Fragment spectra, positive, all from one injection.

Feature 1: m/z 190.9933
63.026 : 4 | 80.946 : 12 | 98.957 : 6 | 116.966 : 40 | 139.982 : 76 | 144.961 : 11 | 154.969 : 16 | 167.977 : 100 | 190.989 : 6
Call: Likely inorganic or metal-containing ion. Confidence 0.80. Eluted at 1.4 min.

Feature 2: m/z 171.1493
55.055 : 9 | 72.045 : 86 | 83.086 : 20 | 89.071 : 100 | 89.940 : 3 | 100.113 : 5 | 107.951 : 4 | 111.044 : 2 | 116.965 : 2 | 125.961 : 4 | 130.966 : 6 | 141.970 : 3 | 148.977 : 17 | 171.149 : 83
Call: Likely formula C9H18N2O ([M+H]+, ion C9H19N2O+). Confidence 0.89. Eluted at 1.3 min.
Chance of each structure for C9H18N2O [M+H]+: 3-Cyclohexyl-1,1-dimethylurea, CN(C)C(=O)NC1CCCCC1, p=0.14; not listed, p=0.86
Peaks: m/z 55.055 C4H7+; m/z 72.045 C3H6NO+ loss of C6H13N; m/z 83.086 C6H11+ loss of C3H8N2O; m/z 89.071 C3H9N2O+ loss of C6H10; m/z 100.113 C6H14N+ loss of C3H5NO; m/z 171.149 C9H19N2O+ (precursor)

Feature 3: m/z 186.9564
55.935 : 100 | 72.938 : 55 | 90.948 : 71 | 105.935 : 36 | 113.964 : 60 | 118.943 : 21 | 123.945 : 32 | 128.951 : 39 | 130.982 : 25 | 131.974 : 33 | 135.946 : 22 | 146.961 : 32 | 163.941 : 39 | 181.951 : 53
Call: Likely inorganic or metal-containing ion. Confidence 0.80. Eluted at 1.0 min.

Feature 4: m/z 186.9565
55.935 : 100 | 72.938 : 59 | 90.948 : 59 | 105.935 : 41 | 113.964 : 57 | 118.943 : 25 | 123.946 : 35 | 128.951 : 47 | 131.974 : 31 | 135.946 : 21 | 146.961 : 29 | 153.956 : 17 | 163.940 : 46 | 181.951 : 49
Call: Likely inorganic or metal-containing ion. Confidence 0.80. Eluted at 1.3 min.

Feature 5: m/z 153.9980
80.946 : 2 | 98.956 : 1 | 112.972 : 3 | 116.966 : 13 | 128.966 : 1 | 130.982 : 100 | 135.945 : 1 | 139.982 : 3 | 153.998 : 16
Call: Likely inorganic or metal-containing ion. Confidence 0.80. Eluted at 1.0 min.

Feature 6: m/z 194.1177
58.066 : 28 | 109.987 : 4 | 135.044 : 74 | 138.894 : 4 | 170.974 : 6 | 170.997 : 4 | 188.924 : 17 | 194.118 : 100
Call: [M]+ of C11H16NO2; best candidate, uncertain: (4-carboxyphenyl)methyl-trimethylazanium, C[N+](C)(C)Cc1ccc(C(=O)O)cc1. Confidence 0.55. Eluted at 1.1 min.
Chance of each structure for C11H16NO2 [M]+: (4-carboxyphenyl)methyl-trimethylazanium, C[N+](C)(C)Cc1ccc(C(=O)O)cc1, p=0.55; (3-carboxyphenyl)methyl-trimethylazanium, C[N+](C)(C)Cc1cccc(C(=O)O)c1, p=0.06; not listed, p=0.39
Peaks: m/z 58.066 C3H8N+; m/z 135.044 C8H7O2+ loss of C3H9N; m/z 194.118 C11H16NO2+ (precursor)

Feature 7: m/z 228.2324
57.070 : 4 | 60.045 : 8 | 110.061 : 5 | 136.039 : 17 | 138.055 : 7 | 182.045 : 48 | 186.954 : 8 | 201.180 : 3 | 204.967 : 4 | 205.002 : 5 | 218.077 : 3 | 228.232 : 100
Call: Tentative composition C14H30NO+. This spectrum alone may not be enough to confirm it. Eluted at 1.0 min.

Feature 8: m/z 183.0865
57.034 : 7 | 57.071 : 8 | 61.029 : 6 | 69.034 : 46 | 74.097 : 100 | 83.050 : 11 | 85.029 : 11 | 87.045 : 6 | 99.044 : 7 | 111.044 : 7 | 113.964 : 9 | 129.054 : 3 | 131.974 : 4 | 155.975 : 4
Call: Ion formula C6H15O6+; adduct and structure open. Much of the strong signal is not assigned to this ion. Eluted at 1.3 min.

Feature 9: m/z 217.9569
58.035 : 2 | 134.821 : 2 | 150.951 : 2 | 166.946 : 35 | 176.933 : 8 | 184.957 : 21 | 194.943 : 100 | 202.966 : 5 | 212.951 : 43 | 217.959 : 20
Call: Likely inorganic or metal-containing ion. Confidence 0.80. Eluted at 1.1 min.

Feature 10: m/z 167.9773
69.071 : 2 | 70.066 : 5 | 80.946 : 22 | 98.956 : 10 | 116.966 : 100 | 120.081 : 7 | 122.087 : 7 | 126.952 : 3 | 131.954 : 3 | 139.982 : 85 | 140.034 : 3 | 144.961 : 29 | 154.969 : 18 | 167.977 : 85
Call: Likely inorganic or metal-containing ion. Confidence 0.80. Eluted at 1.2 min.

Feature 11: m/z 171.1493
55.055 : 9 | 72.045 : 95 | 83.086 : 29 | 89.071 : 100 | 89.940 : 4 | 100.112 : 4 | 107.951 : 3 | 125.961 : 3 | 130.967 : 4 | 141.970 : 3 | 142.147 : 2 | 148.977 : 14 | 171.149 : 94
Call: Likely formula C9H18N2O ([M+H]+, ion C9H19N2O+). Confidence 0.90. Eluted at 1.1 min.
Chance of each structure for C9H18N2O [M+H]+: 3-Cyclohexyl-1,1-dimethylurea, CN(C)C(=O)NC1CCCCC1, p=0.14; not listed, p=0.86
Peaks: m/z 55.055 C4H7+; m/z 72.045 C3H6NO+ loss of C6H13N; m/z 83.086 C6H11+ loss of C3H8N2O; m/z 89.071 C3H9N2O+ loss of C6H10; m/z 100.112 C6H14N+ loss of C3H5NO; m/z 171.149 C9H19N2O+ (precursor)

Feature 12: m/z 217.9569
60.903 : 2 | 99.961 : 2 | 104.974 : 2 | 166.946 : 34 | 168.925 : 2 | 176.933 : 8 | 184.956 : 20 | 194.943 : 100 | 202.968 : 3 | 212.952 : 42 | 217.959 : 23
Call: Likely inorganic or metal-containing ion. Confidence 0.80. Eluted at 1.1 min.

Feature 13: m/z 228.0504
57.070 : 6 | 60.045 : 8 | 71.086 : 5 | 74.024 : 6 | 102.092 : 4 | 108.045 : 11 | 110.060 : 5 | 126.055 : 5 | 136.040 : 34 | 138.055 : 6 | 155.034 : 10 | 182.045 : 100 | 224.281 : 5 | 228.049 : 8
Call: Likely formula C9H9NO6 ([M+H]+, ion C9H10NO6+). Likely class: Carboxylic acids and derivatives. Confidence 0.90. Eluted at 1.1 min.
Chance of each structure for C9H9NO6 [M+H]+: Stizolobic acid, NC(Cc1cc(C(=O)O)oc(=O)c1)C(=O)O, p=0.31; Stizolobinic acid, NC(Cc1ccc(C(=O)O)oc1=O)C(=O)O, p=0.06; not listed, p=0.63
Peaks: m/z 60.045 C2H6NO+; m/z 74.024 C2H4NO2+; m/z 108.045 C6H6NO+; m/z 110.060 C6H8NO+; m/z 126.055 C6H8NO2+; m/z 136.040 C7H6NO2+ loss of C2H4O4; m/z 138.055 C7H8NO2+ loss of C2H2O4; m/z 155.034 C7H7O4+ loss of C2H3NO2; m/z 182.045 C8H8NO4+ loss of CH2O2; m/z 228.049 C9H10NO6+ (precursor)

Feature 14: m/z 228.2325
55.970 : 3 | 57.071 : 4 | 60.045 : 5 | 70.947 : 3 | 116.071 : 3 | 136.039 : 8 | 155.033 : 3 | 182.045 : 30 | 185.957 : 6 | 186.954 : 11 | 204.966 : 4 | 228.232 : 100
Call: Tentative composition C14H30NO+. This spectrum alone may not be enough to confirm it. Eluted at 1.2 min.

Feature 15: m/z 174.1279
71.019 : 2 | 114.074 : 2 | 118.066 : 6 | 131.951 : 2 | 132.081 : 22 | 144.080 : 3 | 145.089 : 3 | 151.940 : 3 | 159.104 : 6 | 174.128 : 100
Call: Likely 2,2,4-Trimethyl-1,2-dihydroquinoline, CC1=CC(C)(C)Nc2ccccc21 (C12H15N, [M+H]+). Confidence 0.80. Eluted at 1.2 min.
Chance of each structure for C12H15N [M+H]+: 2,2,4-Trimethyl-1,2-dihydroquinoline, CC1=CC(C)(C)Nc2ccccc21, p=0.80; not listed, p=0.20
Peaks: m/z 118.066 C8H8N+ loss of C4H8; m/z 132.081 C9H10N+ loss of C3H6; m/z 144.080 C10H10N+ loss of C2H6; m/z 145.089 C10H11N+•; m/z 159.104 C11H13N+•; m/z 174.128 C12H16N+ (precursor)

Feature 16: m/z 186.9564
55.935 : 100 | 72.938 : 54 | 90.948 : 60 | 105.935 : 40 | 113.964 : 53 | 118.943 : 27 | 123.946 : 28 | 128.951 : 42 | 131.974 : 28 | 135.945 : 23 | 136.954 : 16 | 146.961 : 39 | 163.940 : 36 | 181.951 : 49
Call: Likely inorganic or metal-containing ion. Confidence 0.80. Eluted at 1.2 min.

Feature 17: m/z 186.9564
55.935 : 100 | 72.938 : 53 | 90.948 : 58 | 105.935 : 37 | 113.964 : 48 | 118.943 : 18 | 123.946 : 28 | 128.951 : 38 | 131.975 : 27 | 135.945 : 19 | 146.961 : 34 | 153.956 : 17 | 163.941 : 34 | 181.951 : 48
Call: Likely inorganic or metal-containing ion. Confidence 0.80. Eluted at 1.4 min.

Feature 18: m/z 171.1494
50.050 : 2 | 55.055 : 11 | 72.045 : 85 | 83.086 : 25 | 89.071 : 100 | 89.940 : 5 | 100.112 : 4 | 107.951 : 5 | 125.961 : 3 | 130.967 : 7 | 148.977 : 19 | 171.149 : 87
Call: Likely formula C9H18N2O ([M+H]+, ion C9H19N2O+). Confidence 0.89. Eluted at 1.4 min.
Chance of each structure for C9H18N2O [M+H]+: 3-Cyclohexyl-1,1-dimethylurea, CN(C)C(=O)NC1CCCCC1, p=0.14; not listed, p=0.86
Peaks: m/z 55.055 C4H7+; m/z 72.045 C3H6NO+ loss of C6H13N; m/z 83.086 C6H11+ loss of C3H8N2O; m/z 89.071 C3H9N2O+ loss of C6H10; m/z 100.112 C6H14N+ loss of C3H5NO; m/z 171.149 C9H19N2O+ (precursor)

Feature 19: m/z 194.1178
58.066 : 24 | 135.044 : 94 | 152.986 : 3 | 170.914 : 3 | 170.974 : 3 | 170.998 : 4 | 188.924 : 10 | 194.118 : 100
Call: [M]+ of C11H16NO2; best candidate, uncertain: (4-carboxyphenyl)methyl-trimethylazanium, C[N+](C)(C)Cc1ccc(C(=O)O)cc1. Confidence 0.56. Eluted at 1.2 min.
Chance of each structure for C11H16NO2 [M]+: (4-carboxyphenyl)methyl-trimethylazanium, C[N+](C)(C)Cc1ccc(C(=O)O)cc1, p=0.56; (3-carboxyphenyl)methyl-trimethylazanium, C[N+](C)(C)Cc1cccc(C(=O)O)c1, p=0.06; not listed, p=0.38
Peaks: m/z 58.066 C3H8N+; m/z 135.044 C8H7O2+ loss of C3H9N; m/z 194.118 C11H16NO2+ (precursor)

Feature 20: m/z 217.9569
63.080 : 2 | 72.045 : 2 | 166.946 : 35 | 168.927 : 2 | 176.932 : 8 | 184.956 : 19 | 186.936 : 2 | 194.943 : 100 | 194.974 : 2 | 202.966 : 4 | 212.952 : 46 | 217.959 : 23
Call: Likely inorganic or metal-containing ion. Confidence 0.80. Eluted at 1.2 min.

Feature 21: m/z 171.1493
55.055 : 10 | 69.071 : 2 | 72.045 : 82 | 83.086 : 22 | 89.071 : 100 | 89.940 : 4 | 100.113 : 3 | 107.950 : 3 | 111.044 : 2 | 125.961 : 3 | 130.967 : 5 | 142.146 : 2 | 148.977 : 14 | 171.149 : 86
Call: Likely formula C9H18N2O ([M+H]+, ion C9H19N2O+). Confidence 0.89. Eluted at 1.2 min.
Chance of each structure for C9H18N2O [M+H]+: 3-Cyclohexyl-1,1-dimethylurea, CN(C)C(=O)NC1CCCCC1, p=0.14; not listed, p=0.86
Peaks: m/z 55.055 C4H7+; m/z 72.045 C3H6NO+ loss of C6H13N; m/z 83.086 C6H11+ loss of C3H8N2O; m/z 89.071 C3H9N2O+ loss of C6H10; m/z 171.149 C9H19N2O+ (precursor)

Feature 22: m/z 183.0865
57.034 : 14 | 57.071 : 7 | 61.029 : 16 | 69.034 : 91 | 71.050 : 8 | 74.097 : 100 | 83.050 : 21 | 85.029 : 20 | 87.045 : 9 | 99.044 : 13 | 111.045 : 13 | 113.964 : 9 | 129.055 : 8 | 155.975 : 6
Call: Ion formula C6H15O6+; adduct and structure open. Likely class: Organooxygen compounds. Confidence 1.00. Eluted at 1.1 min.
Peaks: m/z 57.034 C3H5O+; m/z 57.071 C4H9+; m/z 61.029 C2H5O2+; m/z 69.034 C4H5O+; m/z 71.050 C4H7O+; m/z 83.050 C5H7O+; m/z 85.029 C4H5O2+ loss of C2H10O4; m/z 87.045 C4H7O2+ loss of C2H8O4; m/z 99.044 C5H7O2+ loss of CH8O4; m/z 111.045 C6H7O2+ loss of H8O4; m/z 129.055 C6H9O3+ loss of 3 H2O

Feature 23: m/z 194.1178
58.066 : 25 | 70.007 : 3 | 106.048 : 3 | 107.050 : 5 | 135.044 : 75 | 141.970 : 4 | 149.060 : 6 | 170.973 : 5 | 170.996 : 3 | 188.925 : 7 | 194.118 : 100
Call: [M]+ of C11H16NO2; best candidate, uncertain: (4-carboxyphenyl)methyl-trimethylazanium, C[N+](C)(C)Cc1ccc(C(=O)O)cc1. Confidence 0.56. Eluted at 1.4 min.
Chance of each structure for C11H16NO2 [M]+: (4-carboxyphenyl)methyl-trimethylazanium, C[N+](C)(C)Cc1ccc(C(=O)O)cc1, p=0.56; (3-carboxyphenyl)methyl-trimethylazanium, C[N+](C)(C)Cc1cccc(C(=O)O)c1, p=0.06; not listed, p=0.38
Peaks: m/z 58.066 C3H8N+; m/z 107.050 C7H7O+ loss of C4H9NO; m/z 135.044 C8H7O2+ loss of C3H9N; m/z 149.060 C9H9O2+ loss of C2H7N; m/z 194.118 C11H16NO2+ (precursor)

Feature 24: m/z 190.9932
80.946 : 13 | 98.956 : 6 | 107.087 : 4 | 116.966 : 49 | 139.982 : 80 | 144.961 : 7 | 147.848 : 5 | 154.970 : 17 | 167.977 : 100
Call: Likely inorganic or metal-containing ion. Confidence 0.80. Eluted at 1.3 min.

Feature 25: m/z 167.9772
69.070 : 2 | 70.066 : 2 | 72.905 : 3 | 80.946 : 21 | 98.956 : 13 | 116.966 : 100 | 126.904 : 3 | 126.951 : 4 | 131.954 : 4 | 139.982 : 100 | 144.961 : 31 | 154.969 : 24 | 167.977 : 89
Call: Likely inorganic or metal-containing ion. Confidence 0.80. Eluted at 1.3 min.

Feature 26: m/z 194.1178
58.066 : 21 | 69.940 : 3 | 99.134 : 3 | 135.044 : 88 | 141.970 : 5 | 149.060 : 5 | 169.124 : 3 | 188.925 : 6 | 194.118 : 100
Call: [M]+ of C11H16NO2; best candidate, uncertain: (4-carboxyphenyl)methyl-trimethylazanium, C[N+](C)(C)Cc1ccc(C(=O)O)cc1. Confidence 0.56. Eluted at 1.3 min.
Chance of each structure for C11H16NO2 [M]+: (4-carboxyphenyl)methyl-trimethylazanium, C[N+](C)(C)Cc1ccc(C(=O)O)cc1, p=0.56; (3-carboxyphenyl)methyl-trimethylazanium, C[N+](C)(C)Cc1cccc(C(=O)O)c1, p=0.06; not listed, p=0.38
Peaks: m/z 58.066 C3H8N+; m/z 135.044 C8H7O2+ loss of C3H9N; m/z 149.060 C9H9O2+ loss of C2H7N; m/z 194.118 C11H16NO2+ (precursor)

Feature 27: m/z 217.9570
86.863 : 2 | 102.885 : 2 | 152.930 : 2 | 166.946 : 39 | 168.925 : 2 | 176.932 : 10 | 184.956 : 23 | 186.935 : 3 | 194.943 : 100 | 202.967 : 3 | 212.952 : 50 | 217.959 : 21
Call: Likely inorganic or metal-containing ion. Confidence 0.80. Eluted at 1.3 min.

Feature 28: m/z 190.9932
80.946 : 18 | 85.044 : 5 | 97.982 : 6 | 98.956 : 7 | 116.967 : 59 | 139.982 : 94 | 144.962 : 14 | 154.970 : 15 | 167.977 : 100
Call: Likely inorganic or metal-containing ion. Confidence 0.80. Eluted at 1.2 min.

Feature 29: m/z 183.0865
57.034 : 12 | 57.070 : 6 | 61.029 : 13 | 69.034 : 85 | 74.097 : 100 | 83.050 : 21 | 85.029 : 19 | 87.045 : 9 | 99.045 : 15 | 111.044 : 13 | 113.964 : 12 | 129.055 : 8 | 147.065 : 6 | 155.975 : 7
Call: Ion formula C6H15O6+; adduct and structure open. Likely class: Organooxygen compounds. Confidence 1.00. Eluted at 1.2 min.
Peaks: m/z 57.034 C3H5O+; m/z 57.070 C4H9+; m/z 61.029 C2H5O2+; m/z 69.034 C4H5O+; m/z 83.050 C5H7O+; m/z 85.029 C4H5O2+ loss of C2H10O4; m/z 87.045 C4H7O2+ loss of C2H8O4; m/z 99.045 C5H7O2+ loss of CH8O4; m/z 111.044 C6H7O2+ loss of H8O4; m/z 129.055 C6H9O3+ loss of 3 H2O; m/z 147.065 C6H11O4+ loss of 2 H2O

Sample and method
Organism: Saccharina latissima
Mass spectrometer: Q Exactive HF
Preparation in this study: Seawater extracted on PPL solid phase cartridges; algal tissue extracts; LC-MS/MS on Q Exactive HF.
Run details: material: algal tissue extract; setting: kelp forest site 1
Data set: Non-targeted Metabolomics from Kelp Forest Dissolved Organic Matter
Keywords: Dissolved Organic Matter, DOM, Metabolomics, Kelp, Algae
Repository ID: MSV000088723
